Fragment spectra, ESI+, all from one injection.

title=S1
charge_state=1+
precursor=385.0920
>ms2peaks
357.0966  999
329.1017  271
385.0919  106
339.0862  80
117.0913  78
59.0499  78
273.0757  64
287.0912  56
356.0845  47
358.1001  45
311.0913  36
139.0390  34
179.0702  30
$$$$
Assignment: Likely formula C20H16O8 ([M+H]+, ion C20H17O8+). Estimated probability 0.87. Retention time: 31.3 min.
Assigned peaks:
  59.0499 = C3H7O+
  273.0757 = C15H13O5+
  287.0912 = C16H15O5+ (C4H2O3 lost)
  329.1017 = C18H17O6+ (C2O2 lost)
  339.0862 = C19H15O6+ (CH2O2 lost)
  357.0966 = C19H17O7+ (CO lost)
  385.0919 = C20H17O8+ precursor

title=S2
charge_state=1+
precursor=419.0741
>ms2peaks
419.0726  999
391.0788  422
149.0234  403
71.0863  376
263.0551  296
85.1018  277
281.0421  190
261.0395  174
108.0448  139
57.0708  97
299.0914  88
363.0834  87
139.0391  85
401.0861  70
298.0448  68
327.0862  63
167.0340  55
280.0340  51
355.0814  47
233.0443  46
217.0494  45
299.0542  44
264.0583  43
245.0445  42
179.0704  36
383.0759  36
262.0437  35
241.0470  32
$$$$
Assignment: Tentative composition C21H16NaO8+. This ion alone may not settle the call. Estimated probability 0.76. Retention time: 31.6 min.
Assigned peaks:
  139.0391 = C7H7O3+
  149.0234 = C8H5O3+
  167.0340 = C8H7O4+
  179.0704 = C10H11O3+
  217.0494 = C12H9O4+
  233.0443 = C12H9O5+
  241.0470 = C12H10NaO4+
  245.0445 = C13H9O5+
  261.0395 = C13H9O6+
  263.0551 = C13H11O6+
  280.0340 = C14H9NaO5+•
  281.0421 = C14H10NaO5+
  298.0448 = C14H11NaO6+•
  299.0542 = C14H12NaO6+
  299.0914 = C17H15O5+
  363.0834 = C19H16NaO6+ (C2O2 lost)
  391.0788 = C20H16NaO7+ (CO lost)
  419.0726 = C21H16NaO8+ precursor

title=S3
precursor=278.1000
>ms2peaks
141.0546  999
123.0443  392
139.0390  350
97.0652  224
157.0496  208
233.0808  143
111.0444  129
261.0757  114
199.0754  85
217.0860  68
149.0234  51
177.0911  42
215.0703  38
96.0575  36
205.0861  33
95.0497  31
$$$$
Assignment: Fragments with one fitting formula: 123.0443 C7H7O2+, 111.0444 C6H7O2+, 97.0652 C6H9O+. Formula candidates: C12H17NNaO5+ 0.13. Retention time: 31.1 min.

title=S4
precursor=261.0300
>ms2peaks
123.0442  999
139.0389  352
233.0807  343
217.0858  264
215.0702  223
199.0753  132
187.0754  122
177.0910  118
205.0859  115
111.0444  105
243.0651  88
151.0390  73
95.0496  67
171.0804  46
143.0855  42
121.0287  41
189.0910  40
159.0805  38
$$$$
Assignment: Fragments with one fitting formula: 95.0496 C6H7O+. Retention time: 30.9 min.

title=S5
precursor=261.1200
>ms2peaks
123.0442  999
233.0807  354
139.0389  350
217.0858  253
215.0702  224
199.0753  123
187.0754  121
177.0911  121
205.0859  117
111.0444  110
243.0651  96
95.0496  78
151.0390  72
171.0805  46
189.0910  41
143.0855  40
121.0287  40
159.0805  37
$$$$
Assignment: Probably not a sample metabolite as such: calcium adduct ion, CaC11H25O2S+. Estimated probability 0.51. Retention time: 31.2 min.

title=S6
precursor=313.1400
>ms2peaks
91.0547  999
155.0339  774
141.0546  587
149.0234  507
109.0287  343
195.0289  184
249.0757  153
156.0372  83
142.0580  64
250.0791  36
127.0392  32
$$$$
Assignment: Tentative composition C14H21N2O6+. This ion alone may not settle the call. Estimated probability 0.85. Retention time: 31.3 min.
Assigned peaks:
  91.0547 = C7H7+
  109.0287 = C6H5O2+
  141.0546 = C7H9O3+
  149.0234 = C8H5O3+
  155.0339 = C7H7O4+
  195.0289 = C9H7O5+
  249.0757 = C13H13O5+ (CH8N2O lost)

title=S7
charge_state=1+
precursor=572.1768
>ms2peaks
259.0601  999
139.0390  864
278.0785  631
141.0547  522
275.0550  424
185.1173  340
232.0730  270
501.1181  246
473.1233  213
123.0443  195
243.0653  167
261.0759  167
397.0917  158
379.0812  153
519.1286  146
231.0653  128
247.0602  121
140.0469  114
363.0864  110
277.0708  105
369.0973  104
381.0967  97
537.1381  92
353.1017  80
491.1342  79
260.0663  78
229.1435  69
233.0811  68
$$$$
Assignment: Tentative composition C28H30NO12+. This ion alone may not settle the call. Estimated probability 0.89. Retention time: 31.3 min.
Assigned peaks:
  123.0443 = C7H7O2+
  139.0390 = C7H7O3+
  140.0469 = C7H8O3+•
  141.0547 = C7H9O3+
  185.1173 = C10H17O3+
  229.1435 = C12H21O4+
  231.0653 = C13H11O4+
  232.0730 = C13H12O4+•
  233.0811 = C13H13O4+
  243.0653 = C14H11O4+
  247.0602 = C13H11O5+
  259.0601 = C14H11O5+
  261.0759 = C14H13O5+
  275.0550 = C14H11O6+
  277.0708 = C14H13O6+
  278.0785 = C14H14O6+•
  353.1017 = C20H17O6+
  363.0864 = C21H15O6+
  369.0973 = C20H17O7+
  379.0812 = C21H15O7+
  381.0967 = C21H17O7+
  397.0917 = C21H17O8+
  473.1233 = C27H21O8+ (CH9NO4 lost)
  491.1342 = C27H23O9+ (CH7NO3 lost)
  501.1181 = C28H21O9+ (H9NO3 lost)
  519.1286 = C28H23O10+ (2 H2O + NH3 lost)

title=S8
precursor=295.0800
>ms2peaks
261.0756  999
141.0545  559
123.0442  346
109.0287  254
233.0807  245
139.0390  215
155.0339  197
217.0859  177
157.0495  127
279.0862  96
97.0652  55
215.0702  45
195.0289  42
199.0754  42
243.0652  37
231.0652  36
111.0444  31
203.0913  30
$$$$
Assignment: Tentative composition C14H15O7+. This ion alone may not settle the call. Estimated probability 0.52. Retention time: 31.4 min.
Assigned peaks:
  97.0652 = C6H9O+
  109.0287 = C6H5O2+
  123.0442 = C7H7O2+
  139.0390 = C7H7O3+
  141.0545 = C7H9O3+
  155.0339 = C7H7O4+
  157.0495 = C7H9O4+
  195.0289 = C9H7O5+
  199.0754 = C13H11O2+ (CH4O5 lost)
  215.0702 = C13H11O3+ (CH4O4 lost)
  217.0859 = C13H13O3+ (CH2O4 lost)
  233.0807 = C13H13O4+ (CH2O3 lost)

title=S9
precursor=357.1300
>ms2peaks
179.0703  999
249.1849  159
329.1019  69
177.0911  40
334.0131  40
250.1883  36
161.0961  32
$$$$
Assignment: Possibly a dimer of the ion at 179.0703. Formula candidates: C18H22NaO6+ 0.09. Retention time: 31.4 min.

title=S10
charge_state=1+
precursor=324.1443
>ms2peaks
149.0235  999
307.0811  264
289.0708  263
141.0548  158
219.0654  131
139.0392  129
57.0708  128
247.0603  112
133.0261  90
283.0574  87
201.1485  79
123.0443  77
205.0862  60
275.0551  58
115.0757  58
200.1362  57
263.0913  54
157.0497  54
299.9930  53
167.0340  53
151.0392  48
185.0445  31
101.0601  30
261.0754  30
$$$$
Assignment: Likely formula C16H18O6 ([M+NH4]+, ion C16H22NO6+). Estimated probability 0.84. Retention time: 30.9 min.
Assigned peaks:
  57.0708 = C4H9+
  115.0757 = C6H11O2+
  123.0443 = C7H7O2+
  139.0392 = C7H7O3+
  141.0548 = C7H9O3+
  149.0235 = C8H5O3+
  151.0392 = C8H7O3+
  157.0497 = C7H9O4+
  167.0340 = C8H7O4+
  205.0862 = C12H13O3+
  219.0654 = C12H11O4+
  247.0603 = C13H11O5+ (C3H11NO lost)
  263.0913 = C14H15O5+ (C2H7NO lost)

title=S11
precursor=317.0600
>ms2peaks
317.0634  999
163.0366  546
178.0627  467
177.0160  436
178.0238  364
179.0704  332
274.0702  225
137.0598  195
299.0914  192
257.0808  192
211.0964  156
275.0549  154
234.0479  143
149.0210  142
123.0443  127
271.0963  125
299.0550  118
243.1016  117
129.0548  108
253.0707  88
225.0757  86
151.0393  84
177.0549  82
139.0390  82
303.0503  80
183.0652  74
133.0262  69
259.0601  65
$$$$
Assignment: Fragments with one fitting formula: 129.0548 C6H9O3+, 123.0443 C7H7O2+. Retention time: 31.4 min.

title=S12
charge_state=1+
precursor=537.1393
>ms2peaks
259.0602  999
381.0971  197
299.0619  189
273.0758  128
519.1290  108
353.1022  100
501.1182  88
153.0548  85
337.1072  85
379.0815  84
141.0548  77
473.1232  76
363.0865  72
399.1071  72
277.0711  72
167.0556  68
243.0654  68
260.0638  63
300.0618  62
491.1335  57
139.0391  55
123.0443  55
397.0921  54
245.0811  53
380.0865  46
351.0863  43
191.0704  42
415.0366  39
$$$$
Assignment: Likely formula C28H24O11 ([M+H]+, ion C28H25O11+). Estimated probability 0.85. Retention time: 31.0 min.
Assigned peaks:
  123.0443 = C7H7O2+
  139.0391 = C7H7O3+
  141.0548 = C7H9O3+
  153.0548 = C8H9O3+
  167.0556 = C5H11O6+
  191.0704 = C11H11O3+
  243.0654 = C14H11O4+
  245.0811 = C14H13O4+
  259.0602 = C14H11O5+
  273.0758 = C15H13O5+
  277.0711 = C14H13O6+
  299.0619 = C9H15O11+
  337.1072 = C20H17O5+
  351.0863 = C20H15O6+
  353.1022 = C20H17O6+
  363.0865 = C21H15O6+
  379.0815 = C21H15O7+
  381.0971 = C21H17O7+
  397.0921 = C21H17O8+
  399.1071 = C21H19O8+
  473.1232 = C27H21O8+ (CH2O2 + H2O lost)
  491.1335 = C27H23O9+ (CH2O2 lost)
  501.1182 = C28H21O9+ (2 H2O lost)
  519.1290 = C28H23O10+ (H2O lost)

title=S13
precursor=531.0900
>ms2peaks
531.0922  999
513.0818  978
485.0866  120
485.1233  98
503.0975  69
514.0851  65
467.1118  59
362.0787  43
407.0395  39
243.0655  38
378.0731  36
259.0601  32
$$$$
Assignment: Tentative composition C26H20NaO11+. Estimated probability 0.58. Retention time: 31.2 min.
Assigned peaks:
  485.0866 = C25H18NaO9+ (CH2O2 lost)
  503.0975 = C25H20NaO10+ (CO lost)
  513.0818 = C26H18NaO10+ (H2O lost)
  531.0922 = C26H20NaO11+ precursor

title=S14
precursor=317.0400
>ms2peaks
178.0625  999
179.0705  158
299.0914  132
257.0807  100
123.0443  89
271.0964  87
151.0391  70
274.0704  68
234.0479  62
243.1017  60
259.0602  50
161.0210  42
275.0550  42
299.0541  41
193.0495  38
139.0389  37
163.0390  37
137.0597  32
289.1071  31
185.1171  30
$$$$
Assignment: Probably not a sample metabolite as such: calcium adduct ion, CaC14H15NO3S+. Estimated probability 0.56. Retention time: 30.9 min.

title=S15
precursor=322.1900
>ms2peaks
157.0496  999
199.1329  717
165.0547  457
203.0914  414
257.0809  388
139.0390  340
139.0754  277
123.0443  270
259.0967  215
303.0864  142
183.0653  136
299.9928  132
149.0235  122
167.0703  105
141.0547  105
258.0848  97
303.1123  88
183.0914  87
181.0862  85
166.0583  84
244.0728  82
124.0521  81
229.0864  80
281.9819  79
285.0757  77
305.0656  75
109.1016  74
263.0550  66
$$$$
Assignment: Fragments with one fitting formula: 109.1016 C8H13+. Retention time: 31.6 min.

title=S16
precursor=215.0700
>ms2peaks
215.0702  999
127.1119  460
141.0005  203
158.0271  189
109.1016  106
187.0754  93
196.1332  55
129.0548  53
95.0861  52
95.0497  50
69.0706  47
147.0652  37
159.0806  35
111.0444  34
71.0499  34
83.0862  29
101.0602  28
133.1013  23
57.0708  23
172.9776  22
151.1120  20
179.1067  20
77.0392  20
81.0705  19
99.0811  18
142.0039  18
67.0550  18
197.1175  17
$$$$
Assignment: Tentative composition C13H11O3+. This ion alone may not settle the call. Retention time: 31.5 min.

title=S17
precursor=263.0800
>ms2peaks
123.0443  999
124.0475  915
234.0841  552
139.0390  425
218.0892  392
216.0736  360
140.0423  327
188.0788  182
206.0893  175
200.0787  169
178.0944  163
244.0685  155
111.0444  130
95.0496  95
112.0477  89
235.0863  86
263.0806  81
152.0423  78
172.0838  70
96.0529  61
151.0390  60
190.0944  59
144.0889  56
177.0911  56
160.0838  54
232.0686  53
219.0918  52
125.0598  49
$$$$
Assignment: Fragments with one fitting formula: 123.0443 C7H7O2+, 111.0444 C6H7O2+, 95.0496 C6H7O+. Retention time: 31.1 min.

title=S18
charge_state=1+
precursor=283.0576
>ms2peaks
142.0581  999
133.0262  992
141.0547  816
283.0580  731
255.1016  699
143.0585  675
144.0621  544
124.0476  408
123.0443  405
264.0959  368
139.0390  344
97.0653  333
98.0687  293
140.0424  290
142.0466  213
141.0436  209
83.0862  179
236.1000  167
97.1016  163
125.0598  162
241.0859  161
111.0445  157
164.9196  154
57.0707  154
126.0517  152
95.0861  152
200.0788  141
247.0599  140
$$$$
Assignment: The ion is C14H12NaO5+. This ion alone may not settle the call. Retention time: 30.9 min.

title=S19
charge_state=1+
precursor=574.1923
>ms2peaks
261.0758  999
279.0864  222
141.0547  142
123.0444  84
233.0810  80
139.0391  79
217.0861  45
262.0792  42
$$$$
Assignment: Formula candidates: C28H32NO12+ 0.83. If C28H32NO12+: peaks explained: 279.0864 C14H15O6+, 261.0758 C14H13O5+, 233.0810 C13H13O4+, 217.0861 C13H13O3+, 141.0547 C7H9O3+, 139.0391 C7H7O3+, 123.0444 C7H7O2+. Retention time: 31.0 min.

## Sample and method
Source: Aspergillus nidulans
Mass spectrometer: Q Exactive
Preparation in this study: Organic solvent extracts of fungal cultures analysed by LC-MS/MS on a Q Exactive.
Run details: genotype: rpdA knockdown; extract: organic solvent extract; strain: FGSC A4
Title: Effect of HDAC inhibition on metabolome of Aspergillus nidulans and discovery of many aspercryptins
Keywords: HDAC inhibition, natural products, Secondary Metabolites, aspercryptin, fellutamide
